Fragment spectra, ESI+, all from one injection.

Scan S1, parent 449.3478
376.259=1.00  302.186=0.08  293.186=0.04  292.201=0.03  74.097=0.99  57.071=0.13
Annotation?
Ranked ion formulas (unconfirmed): C25H45N4O3+ (86% of fragment height). Top candidate: [M+H]+ of C25H44N4O3. If C25H45N4O3+: main product ions: 376.259 C21H34N3O3+, 293.186 C16H25N2O3+, 74.097 C4H12N+, 57.071 C4H9+. Observed at 299 s.

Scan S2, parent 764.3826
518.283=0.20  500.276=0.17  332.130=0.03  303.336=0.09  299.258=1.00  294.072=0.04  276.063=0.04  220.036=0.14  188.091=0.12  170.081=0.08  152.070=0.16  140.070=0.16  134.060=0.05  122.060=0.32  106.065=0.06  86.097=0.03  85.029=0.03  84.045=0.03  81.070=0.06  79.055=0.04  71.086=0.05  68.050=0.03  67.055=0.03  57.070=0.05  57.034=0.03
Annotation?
Small ions: 122.060 C7H8NO+, 106.065 C7H8N+, 81.070 C6H9+. Observed at 301 s.

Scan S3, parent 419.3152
334.174=0.05  224.158=0.12  165.105=0.06  149.024=0.74 [C8H5O3+]  106.024=0.05  85.102=0.51 [C6H13+]  71.086=1.00 [C5H11+]  63.883=0.05  60.033=0.05  57.071=0.56 [C4H9+]  54.966=0.04
Annotation?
C26H43O4+; most likely C26H42O4 as [M+H]+. No structure assigned. Class: Benzene and substituted derivatives. (p = 0.96). Observed at 303 s.
Chance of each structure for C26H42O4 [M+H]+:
- Diisononyl phthalate, CC(C)CCCCCCOC(=O)c1ccccc1C(=O)OCCCCCCC(C)C (0.30)
- Bis(3,5,5-trimethylhexyl) phthalate, CC(CCOC(=O)c1ccccc1C(=O)OCCC(C)CC(C)(C)C)CC(C)(C)C (0.05)
- bis(2,4-dimethylheptyl) benzene-1,2-dicarboxylate, CCCC(C)CC(C)COC(=O)c1ccccc1C(=O)OCC(C)CC(C)CCC (0.03)
- other (0.62)

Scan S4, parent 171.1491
171.149=0.88 [C9H19N2O+ precursor]  148.977=0.03  128.144=0.04  100.112=0.26 [C6H14N+ loss of C3H5NO]  89.071=1.00 [C3H9N2O+ loss of C6H10]  83.086=0.26 [C6H11+ loss of C3H8N2O]  72.045=0.88 [C3H6NO+ loss of C6H13N]  55.055=0.10 [C4H7+]
Identity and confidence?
C9H19N2O+; most likely C9H18N2O as [M+H]+. No structure assigned. (p = 0.89). Observed at 304 s.
Chance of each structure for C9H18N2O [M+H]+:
- 3-Cyclohexyl-1,1-dimethylurea, CN(C)C(=O)NC1CCCCC1 (0.28)
- other (0.72)

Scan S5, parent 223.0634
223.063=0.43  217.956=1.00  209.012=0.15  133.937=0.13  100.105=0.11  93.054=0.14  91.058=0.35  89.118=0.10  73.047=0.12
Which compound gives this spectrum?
Reads as metal adduct ion. This scan alone may not settle the call. (p = 0.82). Observed at 305 s.

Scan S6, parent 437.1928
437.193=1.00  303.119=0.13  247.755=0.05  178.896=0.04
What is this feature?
Tentative composition C24H30NaO6+. This scan alone may not settle the call. Observed at 306 s.

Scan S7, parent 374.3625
374.362=1.00 [C22H48NO3+ precursor]  332.881=0.02  312.326=0.58 [C20H42NO+ loss of C2H6O2]  303.357=0.02  303.320=0.07  224.983=0.02  172.927=0.02  150.114=0.02  105.101=0.02  102.092=0.10 [C5H12NO+]  88.076=0.19 [C4H10NO+]  83.960=0.02  71.086=0.03 [C5H11+]  70.066=0.06 [C4H8N+]  57.070=0.06 [C4H9+]  51.064=0.02
What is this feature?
Tentatively 2-[hexadecyl-[2-(2-hydroxyethoxy)ethyl]amino]ethanol, CCCCCCCCCCCCCCCCN(CCO)CCOCCO or a related isomer (C22H47NO3, [M+H]+). (p = 0.59). Observed at 306 s.
Chance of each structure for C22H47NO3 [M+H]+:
- 2-[hexadecyl-[2-(2-hydroxyethoxy)ethyl]amino]ethanol, CCCCCCCCCCCCCCCCN(CCO)CCOCCO (0.59)
- other (0.41)

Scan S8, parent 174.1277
174.128=1.00 [C12H16N+ precursor]  169.035=0.04  159.104=0.07 [C11H13N+•]  158.098=0.03 [C11H12N+ loss of CH4]  146.097=0.03 [C10H12N+ loss of C2H4]  145.089=0.07 [C10H11N+•]  132.081=0.22 [C9H10N+ loss of C3H6]  118.065=0.10 [C8H8N+ loss of C4H8]  102.896=0.03  88.022=0.04  65.066=0.02
What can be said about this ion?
[M+H]+ of C12H15N; best candidate, uncertain: 2,2,4-Trimethyl-1,2-dihydroquinoline, CC1=CC(C)(C)Nc2ccccc21. (p = 0.65). Observed at 307 s.
Chance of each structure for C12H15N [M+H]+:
- 2,2,4-Trimethyl-1,2-dihydroquinoline, CC1=CC(C)(C)Nc2ccccc21 (0.65)
- other (0.35)

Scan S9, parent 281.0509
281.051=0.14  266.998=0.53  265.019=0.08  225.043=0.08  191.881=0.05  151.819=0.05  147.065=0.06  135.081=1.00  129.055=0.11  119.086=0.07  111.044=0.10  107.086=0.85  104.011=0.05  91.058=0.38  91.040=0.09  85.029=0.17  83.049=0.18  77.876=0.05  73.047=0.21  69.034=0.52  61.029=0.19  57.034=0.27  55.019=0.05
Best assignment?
Reads as siloxane background ion. This scan alone may not settle the call. (p = 0.93). Observed at 308 s.

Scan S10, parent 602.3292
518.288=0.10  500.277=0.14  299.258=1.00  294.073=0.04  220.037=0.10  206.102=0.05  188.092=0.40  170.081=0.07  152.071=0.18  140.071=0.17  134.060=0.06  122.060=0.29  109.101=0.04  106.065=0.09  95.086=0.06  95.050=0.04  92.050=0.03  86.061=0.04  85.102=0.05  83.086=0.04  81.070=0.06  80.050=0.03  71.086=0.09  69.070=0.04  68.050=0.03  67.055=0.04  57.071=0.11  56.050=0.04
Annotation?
Small ions: 152.071 C8H10NO2+, 140.071 C7H10NO2+, 122.060 C7H8NO+, 106.065 C7H8N+, 95.086 C7H11+, 81.070 C6H9+, 71.086 C5H11+, 57.071 C4H9+. Ranked ion formulas (unconfirmed): C26H53NO12P+ (100% of fragment height); C31H49NNaO9+ (100% of fragment height). Observed at 309 s.

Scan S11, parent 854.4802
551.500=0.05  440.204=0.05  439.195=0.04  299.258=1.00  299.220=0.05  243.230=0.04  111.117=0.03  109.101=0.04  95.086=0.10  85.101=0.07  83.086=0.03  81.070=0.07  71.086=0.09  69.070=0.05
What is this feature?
Small ions: 95.086 C7H11+, 85.101 C6H13+, 81.070 C6H9+, 71.086 C5H11+. Observed at 312 s.

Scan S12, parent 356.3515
356.352=1.00 [C22H46NO2+ precursor]  338.342=0.07 [C22H44NO+ loss of H2O]  337.766=0.04  316.046=0.05  306.005=0.04  303.323=0.11  198.769=0.04  106.086=0.09 [C4H12NO2+]  104.050=0.04  102.135=0.04  102.091=0.05 [C5H12NO+]  88.076=0.14 [C4H10NO+]  77.045=0.03  70.065=0.07 [C4H8N+]  69.070=0.06 [C5H9+]  55.055=0.04 [C4H7+]
What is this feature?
C22H46NO2+; most likely C22H45NO2 as [M+H]+. No structure assigned. (p = 0.75). Observed at 314 s.
Chance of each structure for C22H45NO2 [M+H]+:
- n-oleyldiethanolamine, CCCCCCCCC=CCCCCCCCCN(CCO)CCO (0.29)
- other (0.71)

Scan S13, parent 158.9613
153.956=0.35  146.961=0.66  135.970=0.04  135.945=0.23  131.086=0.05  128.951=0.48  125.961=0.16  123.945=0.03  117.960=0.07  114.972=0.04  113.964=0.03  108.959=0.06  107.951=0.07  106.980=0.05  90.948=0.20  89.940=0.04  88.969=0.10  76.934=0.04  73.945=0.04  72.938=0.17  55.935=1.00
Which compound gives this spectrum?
Reads as inorganic or metal-containing ion. (p = 0.80). Observed at 316 s.

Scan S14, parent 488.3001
135.080=0.11 [C9H11O+]  119.086=0.50 [C9H11+]  107.086=0.03  74.097=1.00 [C4H12N+]  57.071=0.10 [C4H9+]
Best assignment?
Tentative composition C28H42NO6+. This scan alone may not settle the call. (p = 0.74). Observed at 316 s.

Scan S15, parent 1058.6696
1058.671=1.00 [C53H93N7NaO13+ precursor]  1000.579=0.05  945.577=0.12 [C48H82N4NaO13+]  876.799=0.05  832.499=0.08  814.494=0.08  742.504=0.13  707.428=0.06  671.471=0.08  594.344=0.09  582.424=0.05  481.265=0.16  472.384=0.04 [C22H51N5NaO4+]  463.252=0.09  391.268=0.24  365.253=0.08  320.233=0.13  224.182=0.07  224.160=0.08  200.007=0.04
Which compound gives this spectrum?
C53H93N7NaO13+; most likely C53H93N7O13 as [M+Na]+. No structure assigned. Class: Peptidomimetics. (p = 0.94). Observed at 317 s.
Chance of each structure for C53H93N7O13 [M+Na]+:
- Surfactin C, CC(C)CCCCCCCCCC1CC(O)=NC(CCC(=O)O)C(O)=NC(CC(C)C)C(O)=NC(CC(C)C)C(O)=NC(C(C)C)C(O)=NC(CC(=O)O)C(O)=NC(CC(C)C)C(O)=NC(CC(C)C)C(=O)O1 (0.30)
- CC(C)CCCCCCCCCCC1OC(=O)C(CC(C)C)NC(=O)C(CC(C)C)NC(=O)C(CC(=O)O)NC(=O)C(C(C)C)NC(=O)C(CC(C)C)NC(=O)C(CC(C)C)NC(=O)C(CCC(=O)O)NC1=O (0.10)
- CCCCCCCCCCCCC1CC(=O)NC(CCC(=O)O)C(=O)NC(CC(C)C)C(=O)NC(CC(C)C)C(=O)NC(C(C)C)C(=O)NC(CC(=O)O)C(=O)NC(CC(C)C)C(=O)NC(CC(C)C)C(=O)O1 (0.10)
- CCC(C)CCCCCCCCC1CC(O)=NC(CCC(=O)O)C(O)=NC(CC(C)C)C(O)=NC(CC(C)C)C(O)=NC(C(C)C)C(O)=NC(CC(=O)O)C(O)=NC(CC(C)C)C(O)=NC(CC(C)C)C(=O)O1 (0.06)
- CCC(C)CCCCCCCCC1CC(=O)NC(CCC(=O)O)C(=O)NC(CC(C)C)C(=O)NC(CC(C)C)C(=O)NC(C(C)C)C(=O)NC(CC(=O)O)C(=O)NC(CC(C)C)C(=O)NC(C(C)CC)C(=O)O1 (0.06)
- other (0.38)

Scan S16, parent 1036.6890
685.445=0.05 [C39H61N2O8+]  596.427=0.05  483.342=0.11  465.330=0.07 [C21H45N4O7+]  441.273=0.10  395.264=0.05  370.258=0.15 [C20H36NO5+]  352.248=0.15 [C20H34NO4+]  342.201=0.06  328.187=0.12 [C15H26N3O5+]  324.254=0.04 [C19H34NO3+]  283.201=0.04 [C15H27N2O3+]  245.185=0.06  240.232=0.05 [C15H30NO+]  229.118=0.09 [C10H17N2O4+]  227.175=0.26 [C12H23N2O2+]  222.067=0.04  201.123=0.17 [C9H17N2O3+]  199.180=0.25 [C11H23N2O+]  185.164=0.06  183.113=0.05 [C9H15N2O2+]  154.159=0.05 [C10H20N+]  132.102=0.04  130.050=0.06 [C5H8NO3+]  102.055=0.13 [C4H8NO2+]  86.097=1.00 [C5H12N+]  84.045=0.20 [C4H6NO+]  72.081=0.11 [C4H10N+]
What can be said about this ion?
C53H94N7O13+; most likely C53H93N7O13 as [M+H]+. No structure assigned. Class: Peptidomimetics. (p = 1.00). Observed at 320 s.
Chance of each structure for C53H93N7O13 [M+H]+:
- Surfactin C, CC(C)CCCCCCCCCC1CC(O)=NC(CCC(=O)O)C(O)=NC(CC(C)C)C(O)=NC(CC(C)C)C(O)=NC(C(C)C)C(O)=NC(CC(=O)O)C(O)=NC(CC(C)C)C(O)=NC(CC(C)C)C(=O)O1 (0.30)
- CCCCCCCCCCCCC1CC(=O)NC(CCC(=O)O)C(=O)NC(CC(C)C)C(=O)NC(CC(C)C)C(=O)NC(C(C)C)C(=O)NC(CC(=O)O)C(=O)NC(CC(C)C)C(=O)NC(CC(C)C)C(=O)O1 (0.15)
- CC(C)CCCCCCCCCCC1OC(=O)C(CC(C)C)NC(=O)C(CC(C)C)NC(=O)C(CC(=O)O)NC(=O)C(C(C)C)NC(=O)C(CC(C)C)NC(=O)C(CC(C)C)NC(=O)C(CCC(=O)O)NC1=O (0.07)
- CCC(C)CCCCCCCCC1CC(O)=NC(CCC(=O)O)C(O)=NC(CC(C)C)C(O)=NC(CC(C)C)C(O)=NC(C(C)C)C(O)=NC(CC(=O)O)C(O)=NC(CC(C)C)C(O)=NC(CC(C)C)C(=O)O1 (0.06)
- CCC(C)CCCCCCCCC1CC(=O)NC(CCC(=O)O)C(=O)NC(CC(C)C)C(=O)NC(CC(C)C)C(=O)NC(C(C)C)C(=O)NC(CC(=O)O)C(=O)NC(CC(C)C)C(=O)NC(C(C)CC)C(=O)O1 (0.05)
- other (0.37)

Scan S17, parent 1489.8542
1489.857=1.00 [C75H117N12O19+ precursor]  1472.829=0.08 [C75H114N11O19+ loss of NH3]  1471.841=0.15  1461.862=0.21 [C74H117N12O18+ loss of CO]  1390.777=0.18 [C71H108N9O19+ loss of C4H9N3]  1108.565=0.16  994.490=0.17  966.491=0.09  659.438=0.07  620.310=0.09  523.260=0.07  412.224=0.06  389.180=0.13  326.151=0.07 [C18H20N3O3+]  298.156=0.07 [C17H20N3O2+]  264.135=0.09 [C13H18N3O3+]  260.140=0.06 [C14H18N3O2+]  249.160=0.19 [C14H21N2O2+]  247.108=0.10 [C13H15N2O3+]  243.113=0.11 [C14H15N2O2+]  226.119=0.52 [C10H16N3O3+]  198.124=0.11 [C9H16N3O2+]  188.107=0.05 [C12H14NO+]  181.097=0.05 [C9H13N2O2+]  169.134=0.07 [C9H17N2O+]  136.076=0.32 [C8H10NO+]  124.112=0.16 [C8H14N+]  115.087=0.49 [C5H11N2O+]
Best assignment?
Tentatively SNA-60-367-23, CCC(C)C1NC(=O)C(Cc2ccc(O)cc2)NC(=O)C(CCC(N)=O)NC(=O)C2CCCN2C(=O)C(C(C)C)NC(=O)C(CCC(=O)O)NC(=O)C(C(C)O)NC(=O)C(NC(=O)C(CCCN)NC(=O)C(CCC(=O)O)NC(=O)CCCCCCCCCCCCCC(C)C)Cc2ccc(cc2)OC1=O or a related isomer (C75H116N12O19, [M+H]+). (p = 0.52). Observed at 324 s.
Chance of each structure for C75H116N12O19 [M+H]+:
- SNA-60-367-23, CCC(C)C1NC(=O)C(Cc2ccc(O)cc2)NC(=O)C(CCC(N)=O)NC(=O)C2CCCN2C(=O)C(C(C)C)NC(=O)C(CCC(=O)O)NC(=O)C(C(C)O)NC(=O)C(NC(=O)C(CCCN)NC(=O)C(CCC(=O)O)NC(=O)CCCCCCCCCCCCCC(C)C)Cc2ccc(cc2)OC1=O (0.23)
- SNA-60-367-21, CCC(C)CCCCCCCCCCCCC(=O)NC(CCC(=O)O)C(=O)NC(CCCN)C(=O)NC1Cc2ccc(cc2)OC(=O)C(C(C)CC)NC(=O)C(Cc2ccc(O)cc2)NC(=O)C(CCC(N)=O)NC(=O)C2CCCN2C(=O)C(C(C)C)NC(=O)C(CCC(=O)O)NC(=O)C(C(C)O)NC1=O (0.15)
- other (0.62)

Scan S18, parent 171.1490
171.149=0.83 [C9H19N2O+ precursor]  100.112=0.27 [C6H14N+ loss of C3H5NO]  89.071=1.00 [C3H9N2O+ loss of C6H10]  83.086=0.26 [C6H11+ loss of C3H8N2O]  72.045=0.87 [C3H6NO+ loss of C6H13N]  55.055=0.11 [C4H7+]
What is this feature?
C9H19N2O+; most likely C9H18N2O as [M+H]+. No structure assigned. (p = 0.89). Observed at 326 s.
Chance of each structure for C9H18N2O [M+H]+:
- 3-Cyclohexyl-1,1-dimethylurea, CN(C)C(=O)NC1CCCCC1 (0.28)
- other (0.72)

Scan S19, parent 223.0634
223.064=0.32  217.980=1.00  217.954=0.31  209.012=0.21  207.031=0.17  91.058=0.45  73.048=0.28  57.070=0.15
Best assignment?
Reads as metal adduct ion. This scan alone may not settle the call. (p = 0.82). Observed at 326 s.

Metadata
The study covers: Botrytis cinerea, Bacillus subtilis
Instrument: Q Exactive HF
Method: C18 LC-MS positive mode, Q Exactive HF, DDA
Data set: Botrytis-Bacillus - Interaction
Tags: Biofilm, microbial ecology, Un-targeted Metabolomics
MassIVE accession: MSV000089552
